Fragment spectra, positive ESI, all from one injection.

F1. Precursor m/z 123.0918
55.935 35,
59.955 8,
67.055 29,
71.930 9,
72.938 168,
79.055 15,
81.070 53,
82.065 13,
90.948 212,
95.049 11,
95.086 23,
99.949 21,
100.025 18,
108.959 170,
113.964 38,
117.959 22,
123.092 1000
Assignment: Tentative composition C7H11N2+. This spectrum alone may not be enough to confirm it. RT = 1285 s

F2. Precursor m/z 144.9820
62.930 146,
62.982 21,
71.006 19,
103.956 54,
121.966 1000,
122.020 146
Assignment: Reads as inorganic or metal-containing ion. Confidence 0.80. RT = 1288 s

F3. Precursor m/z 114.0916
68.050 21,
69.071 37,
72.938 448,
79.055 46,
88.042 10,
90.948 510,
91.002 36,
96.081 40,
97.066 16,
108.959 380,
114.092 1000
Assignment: Tentative composition C6H12NO+. Some main peaks are unassigned, so the spectrum may be mixed. RT = 1291 s

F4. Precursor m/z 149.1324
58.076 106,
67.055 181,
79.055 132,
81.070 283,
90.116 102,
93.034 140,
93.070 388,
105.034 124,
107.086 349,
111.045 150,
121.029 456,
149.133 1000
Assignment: The ion is C11H17+. Confidence 1.00. RT = 1294 s.
Peak formulas, by exact mass: 67.055 = C5H7+; 79.055 = C6H7+; 81.070 = C6H9+; 93.070 = C7H9+; 107.086 = C8H11+; 149.133 = C11H17+ (precursor)

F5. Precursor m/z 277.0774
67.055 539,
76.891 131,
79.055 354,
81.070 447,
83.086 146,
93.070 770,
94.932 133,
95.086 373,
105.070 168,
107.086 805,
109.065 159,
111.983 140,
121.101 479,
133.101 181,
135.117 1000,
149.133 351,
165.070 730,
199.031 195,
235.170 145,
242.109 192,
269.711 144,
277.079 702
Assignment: Tentative composition C19H14Cl+. This spectrum alone may not be enough to confirm it. RT = 1295 s

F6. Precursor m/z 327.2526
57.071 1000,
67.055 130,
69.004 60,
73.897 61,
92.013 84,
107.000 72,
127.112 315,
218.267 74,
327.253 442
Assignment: Tentative composition C19H35O4+. RT = 1300 s.
Peak formulas, by exact mass: 57.071 = C4H9+; 67.055 = C5H7+; 127.112 = C8H15O+; 327.253 = C19H35O4+ (precursor)

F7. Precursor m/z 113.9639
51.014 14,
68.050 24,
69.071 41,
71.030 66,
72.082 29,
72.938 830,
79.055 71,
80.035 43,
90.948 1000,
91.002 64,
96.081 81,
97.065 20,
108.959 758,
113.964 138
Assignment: Reads as iron adduct ion (FeC2H4NO+). Confidence 0.97. RT = 1302 s

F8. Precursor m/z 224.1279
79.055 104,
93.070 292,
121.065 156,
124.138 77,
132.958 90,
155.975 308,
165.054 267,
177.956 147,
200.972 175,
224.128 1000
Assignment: Tentative composition C12H18NO3+. Confidence 0.82. RT = 1304 s.
Peak formulas, by exact mass: 79.055 = C6H7+; 93.070 = C7H9+; 121.065 = C8H9O+; 165.054 = C9H9O3+; 224.128 = C12H18NO3+ (precursor)

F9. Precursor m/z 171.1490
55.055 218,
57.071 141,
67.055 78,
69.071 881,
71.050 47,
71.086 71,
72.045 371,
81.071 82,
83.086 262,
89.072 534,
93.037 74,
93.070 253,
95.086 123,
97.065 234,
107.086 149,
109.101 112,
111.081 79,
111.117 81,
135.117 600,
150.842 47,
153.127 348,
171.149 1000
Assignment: C9H19N2O+; most likely C9H18N2O as [M+H]+. No structure assigned. This scan alone may not settle the call. Confidence 0.88. RT = 1305 s.
Structure candidates for C9H18N2O [M+H]+, most likely first: 3-Cyclohexyl-1,1-dimethylurea, CN(C)C(=O)NC1CCCCC1: 0.46; none of these: 0.54
Peak formulas, by exact mass: 55.055 = C4H7+; 57.071 = C4H9+; 67.055 = C5H7+; 69.071 = C5H9+; 71.050 = C4H7O+; 71.086 = C5H11+; 72.045 = C3H6NO+; 81.071 = C6H9+; 83.086 = C6H11+; 89.072 = C3H9N2O+; 93.070 = C7H9+; 95.086 = C7H11+; 97.065 = C6H9O+; 107.086 = C8H11+; 109.101 = C8H13+; 111.081 = C7H11O+; 111.117 = C8H15+; 171.149 = C9H19N2O+ (precursor)

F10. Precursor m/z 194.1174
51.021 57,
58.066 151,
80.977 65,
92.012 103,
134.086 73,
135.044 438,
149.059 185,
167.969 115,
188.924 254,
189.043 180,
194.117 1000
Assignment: The ion is C11H16NO2+. This scan alone may not settle the call. RT = 1305 s

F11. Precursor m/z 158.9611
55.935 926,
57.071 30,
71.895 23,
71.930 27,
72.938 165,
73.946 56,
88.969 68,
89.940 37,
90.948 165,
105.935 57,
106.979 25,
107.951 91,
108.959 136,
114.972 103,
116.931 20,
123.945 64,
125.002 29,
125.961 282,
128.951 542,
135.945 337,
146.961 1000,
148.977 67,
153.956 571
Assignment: Reads as inorganic or metal-containing ion. Confidence 0.80. RT = 1307 s

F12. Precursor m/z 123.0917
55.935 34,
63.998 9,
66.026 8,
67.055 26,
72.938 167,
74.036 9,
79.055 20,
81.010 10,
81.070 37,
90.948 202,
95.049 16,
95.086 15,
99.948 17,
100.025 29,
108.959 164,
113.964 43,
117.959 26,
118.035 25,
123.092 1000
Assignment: Tentative composition C7H11N2+. This spectrum alone may not be enough to confirm it. RT = 1308 s

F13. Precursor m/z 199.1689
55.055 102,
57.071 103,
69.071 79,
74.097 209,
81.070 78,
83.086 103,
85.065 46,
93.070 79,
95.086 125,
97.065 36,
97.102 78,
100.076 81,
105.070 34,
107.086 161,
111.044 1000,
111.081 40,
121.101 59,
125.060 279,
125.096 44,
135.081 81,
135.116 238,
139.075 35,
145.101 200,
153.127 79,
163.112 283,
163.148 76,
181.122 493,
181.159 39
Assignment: C12H23O2+; most likely C12H22O2 as [M+H]+. No structure assigned. Some main peaks are unassigned, so the spectrum may be mixed. RT = 1309 s

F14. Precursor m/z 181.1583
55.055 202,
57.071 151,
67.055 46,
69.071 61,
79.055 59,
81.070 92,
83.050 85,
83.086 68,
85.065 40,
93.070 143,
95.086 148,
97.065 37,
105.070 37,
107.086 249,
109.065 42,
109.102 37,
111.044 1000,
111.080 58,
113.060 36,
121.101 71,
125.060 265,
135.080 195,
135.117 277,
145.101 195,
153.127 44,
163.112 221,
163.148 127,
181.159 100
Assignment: The ion is C12H21O+. RT = 1309 s

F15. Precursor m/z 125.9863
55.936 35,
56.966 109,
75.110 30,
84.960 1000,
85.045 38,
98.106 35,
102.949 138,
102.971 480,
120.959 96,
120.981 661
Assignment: Reads as inorganic or metal-containing ion. Confidence 0.80. RT = 1310 s

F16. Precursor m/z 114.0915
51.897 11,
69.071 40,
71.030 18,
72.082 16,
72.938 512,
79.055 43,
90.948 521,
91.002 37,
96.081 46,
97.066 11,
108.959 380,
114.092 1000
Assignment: Tentative composition C6H12NO+. Some main peaks are unassigned, so the spectrum may be mixed. RT = 1313 s

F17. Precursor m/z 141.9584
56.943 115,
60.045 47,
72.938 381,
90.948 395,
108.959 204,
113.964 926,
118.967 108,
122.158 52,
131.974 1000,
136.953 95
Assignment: Reads as inorganic or metal-containing ion. Confidence 0.80. RT = 1320 s

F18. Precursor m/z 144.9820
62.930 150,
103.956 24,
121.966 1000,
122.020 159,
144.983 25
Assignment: Reads as inorganic or metal-containing ion. Confidence 0.80. RT = 1322 s

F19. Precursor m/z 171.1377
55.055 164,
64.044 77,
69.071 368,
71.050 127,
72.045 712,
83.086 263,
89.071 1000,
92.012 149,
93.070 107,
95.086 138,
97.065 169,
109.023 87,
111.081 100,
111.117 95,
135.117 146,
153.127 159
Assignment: C10H19O2+; most likely C10H18O2 as [M+H]+. No structure assigned. RT = 1323 s

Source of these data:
Acquired on: Q Exactive
Material: sewage sludge
Method: iterative inclusion list acquisition
Title: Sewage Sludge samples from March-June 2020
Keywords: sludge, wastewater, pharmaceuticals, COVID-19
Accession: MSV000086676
